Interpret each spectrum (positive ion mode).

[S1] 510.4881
(224.2375, 180) "C15H30N+"
(236.2365, 999) "C16H30N+"
(237.2384, 204)
(252.2663, 51)
(254.2482, 128) "C16H32NO+"
(264.2683, 290) "C18H34N+"
(265.2706, 122)
(282.2759, 73)
A weak lead: Cer 32:1;O2, C32H63NO3, [M+H]+. It comes off at 647 s.

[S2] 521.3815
(243.1575, 459) "C11H24NaO4+"
(265.1435, 103) "C15H21O4+"
(381.3296, 74)
(383.3140, 98)
(384.3199, 107)
(405.2968, 71) "C23H42NaO4+ (C6H12O2 lost)"
(411.3468, 347) "C25H47O4+ (C4H7NaO2 lost)"
(412.3637, 91)
(433.3354, 97)
(521.3809, 999) "precursor"
Tentative composition C29H54NaO6+. It comes off at 650 s.

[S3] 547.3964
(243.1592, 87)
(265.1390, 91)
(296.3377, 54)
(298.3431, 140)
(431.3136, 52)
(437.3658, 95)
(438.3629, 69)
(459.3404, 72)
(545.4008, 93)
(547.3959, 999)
The ion is C31H56NaO6+. Another ion of the same compound would help confirm this. It comes off at 652 s.

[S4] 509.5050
(226.2172, 164) "C14H28NO+"
(253.2628, 133) "C16H33N2+"
(254.2476, 999) "C16H32NO+"
(255.2497, 144)
(271.2738, 131) "C16H35N2O+"
(281.2941, 136) "C18H37N2+"
(282.2796, 958) "C18H36NO+"
(283.2834, 218)
(299.3049, 170) "C18H39N2O+"
(300.3100, 45)
(310.3102, 228) "C20H40NO+ (C12H25NO lost)"
(311.3137, 46)
(327.3409, 43)
(509.5034, 48) "precursor"
Tentatively N-[2-(tetradecanoylamino)ethyl]hexadecanamide, CCCCCCCCCCCCCCCC(=O)NCCNC(=O)CCCCCCCCCCCCC or a related isomer (C32H64N2O2, [M+H]+). Class: Fatty Acyls. It comes off at 670 s.
Possible structures for C32H64N2O2 [M+H]+ (probability): N-[2-(tetradecanoylamino)ethyl]hexadecanamide, CCCCCCCCCCCCCCCC(=O)NCCNC(=O)CCCCCCCCCCCCC 50%; not listed 50%

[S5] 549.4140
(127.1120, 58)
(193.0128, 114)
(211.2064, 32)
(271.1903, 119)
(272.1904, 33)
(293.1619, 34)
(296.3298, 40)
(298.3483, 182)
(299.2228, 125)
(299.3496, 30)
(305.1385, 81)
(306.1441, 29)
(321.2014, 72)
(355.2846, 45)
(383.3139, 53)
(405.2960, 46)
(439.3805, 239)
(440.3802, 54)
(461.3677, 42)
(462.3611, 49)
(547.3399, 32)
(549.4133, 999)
Tentative composition C31H58NaO6+. This scan alone may not settle the call. It comes off at 676 s.

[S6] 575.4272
(127.1117, 73) "C8H15O+"
(271.1889, 75)
(293.1776, 63)
(321.2029, 37) "C17H30NaO4+"
(409.3338, 74)
(410.3356, 39)
(431.3117, 30) "C25H44NaO4+ (C8H16O2 lost)"
(437.3695, 32)
(459.3425, 48) "C27H48NaO4+ (C6H12O2 lost)"
(465.3962, 104)
(466.3949, 41)
(487.3788, 59) "C31H51O4+ (C2H9NaO2 lost)"
(575.4282, 999) "precursor"
The ion is C33H60NaO6+. Class: Glycerolipids. It comes off at 678 s.

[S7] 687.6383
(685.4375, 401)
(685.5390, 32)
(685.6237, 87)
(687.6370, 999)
The ion is C42H84N2NaO3+. Another ion of the same compound would help confirm this. It comes off at 680 s.

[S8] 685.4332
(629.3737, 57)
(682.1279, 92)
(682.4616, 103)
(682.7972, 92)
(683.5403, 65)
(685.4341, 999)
Tentative composition C42H63NaO4P+. Another ion of the same compound would help confirm this. It comes off at 688 s.

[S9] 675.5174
(293.2096, 145)
(321.2411, 45)
(323.2527, 31)
(355.2847, 36) "C21H39O4+"
(383.3186, 36)
(419.2755, 82) "C23H40NaO5+"
(420.2823, 41)
(447.3116, 47)
(587.4650, 106)
(673.4936, 40)
(675.5174, 999) "precursor"
Tentative composition C39H72NaO7+. It comes off at 698 s.

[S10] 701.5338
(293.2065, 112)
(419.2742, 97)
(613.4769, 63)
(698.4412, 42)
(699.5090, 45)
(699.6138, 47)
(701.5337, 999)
Tentative composition C41H74NaO7+. This scan alone may not settle the call. It comes off at 699 s.

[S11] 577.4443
(127.1099, 47)
(327.2541, 126) "C19H35O4+"
(349.2392, 57)
(355.2851, 58) "C21H39O4+"
(439.3784, 194) "C27H51O4+ (C6H11NaO2 lost)"
(440.3882, 54)
(461.3603, 52) "C27H50NaO4+ (C6H12O2 lost)"
(575.4110, 114)
(577.4453, 999) "precursor"
Tentative composition C33H62NaO6+. It comes off at 703 s.

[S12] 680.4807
(439.2036, 154) "C26H32O4P+"
(495.2672, 787) "C30H40O4P+ (C12H27N lost)"
(496.2694, 255)
(551.3296, 999) "C34H48O4P+ (C8H19N lost)"
(552.3322, 288)
(553.3319, 45)
(607.3922, 860) "C38H56O4P+ (C4H11N lost)"
(608.3941, 337)
(609.3996, 99)
(663.4529, 601) "C42H64O4P+ (NH3 lost)"
(664.4595, 230) "C42H65O4P+•"
(665.4613, 73)
Likely Tris(2,4-di-tert-butylphenyl)phosphate, CC(C)(C)c1ccc(OP(=O)(Oc2ccc(C(C)(C)C)cc2C(C)(C)C)Oc2ccc(C(C)(C)C)cc2C(C)(C)C)c(C(C)(C)C)c1 (C42H63O4P, [M+NH4]+). Class: Organic phosphoric acids and derivatives. It comes off at 707 s.
Possible structures for C42H63O4P [M+NH4]+ (probability): Tris(2,4-di-tert-butylphenyl)phosphate, CC(C)(C)c1ccc(OP(=O)(Oc2ccc(C(C)(C)C)cc2C(C)(C)C)Oc2ccc(C(C)(C)C)cc2C(C)(C)C)c(C(C)(C)C)c1 80%; not listed 20%

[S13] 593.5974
(309.3284, 145)
(310.3109, 999) "C20H40NO+"
(311.3130, 155)
(327.3365, 238) "C20H43N2O+"
(328.3398, 44)
(593.6013, 71) "precursor"
[M+H]+ of C38H76N2O2; probably CCCCCCCCCCCCCCCCCC(=O)NCCNC(=O)CCCCCCCCCCCCCCCCC or a near isomer. Class: Fatty Acyls. It comes off at 713 s.
Possible structures for C38H76N2O2 [M+H]+ (probability): CCCCCCCCCCCCCCCCCC(=O)NCCNC(=O)CCCCCCCCCCCCCCCCC 75%; not listed 25%

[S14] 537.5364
(281.2952, 150) "C18H37N2+"
(282.2794, 999) "C18H36NO+"
(283.2827, 195)
(299.3065, 200) "C18H39N2O+"
(300.3096, 49)
Tentatively N-[2-(hexadecanoylamino)ethyl]hexadecanamide, CCCCCCCCCCCCCCCC(=O)NCCNC(=O)CCCCCCCCCCCCCCC or a related isomer (C34H68N2O2, [M+H]+). Class: Fatty Acyls. It comes off at 719 s.
Possible structures for C34H68N2O2 [M+H]+ (probability): N-[2-(hexadecanoylamino)ethyl]hexadecanamide, CCCCCCCCCCCCCCCC(=O)NCCNC(=O)CCCCCCCCCCCCCCC 68%; not listed 32%

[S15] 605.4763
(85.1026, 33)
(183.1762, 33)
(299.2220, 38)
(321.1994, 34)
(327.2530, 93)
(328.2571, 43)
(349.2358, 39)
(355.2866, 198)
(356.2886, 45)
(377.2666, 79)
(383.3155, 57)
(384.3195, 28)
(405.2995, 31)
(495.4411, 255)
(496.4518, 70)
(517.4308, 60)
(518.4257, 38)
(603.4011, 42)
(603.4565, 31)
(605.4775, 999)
The ion is C35H66NaO6+. This scan alone may not settle the call. It comes off at 748 s.

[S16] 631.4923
(123.1173, 60) "C9H15+"
(327.2537, 186) "C19H35O4+"
(349.2350, 72) "C19H34NaO4+"
(353.2708, 50)
(355.2813, 54) "C19H40NaO4+"
(409.3353, 67)
(521.4576, 136) "C33H61O4+ (C4H7NaO2 lost)"
(522.4691, 81)
(543.4345, 57)
(544.4470, 57)
(631.4909, 999) "precursor"
Tentative composition C37H68NaO6+. It comes off at 750 s.

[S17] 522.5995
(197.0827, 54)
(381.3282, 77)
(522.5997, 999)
Tentative composition C36H76N+. This scan alone may not settle the call. It comes off at 777 s.

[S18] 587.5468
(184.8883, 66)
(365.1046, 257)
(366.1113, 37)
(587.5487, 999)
The ion is C36H72N2NaO2+. Another ion of the same compound would help confirm this. It comes off at 788 s.

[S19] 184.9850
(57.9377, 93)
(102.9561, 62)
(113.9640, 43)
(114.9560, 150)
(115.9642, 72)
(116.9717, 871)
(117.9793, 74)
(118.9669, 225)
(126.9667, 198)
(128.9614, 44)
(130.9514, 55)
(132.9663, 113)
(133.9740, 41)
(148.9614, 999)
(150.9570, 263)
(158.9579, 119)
Reads as inorganic or metal-containing ion. It comes off at 793 s.

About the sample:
Source given for the study: food metagenome
Acquired on: maXis
Method: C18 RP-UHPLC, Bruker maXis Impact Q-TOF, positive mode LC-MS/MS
Material: food and beverage
Extract: ethanol
Dataset: Global Foodomics dataset 3500
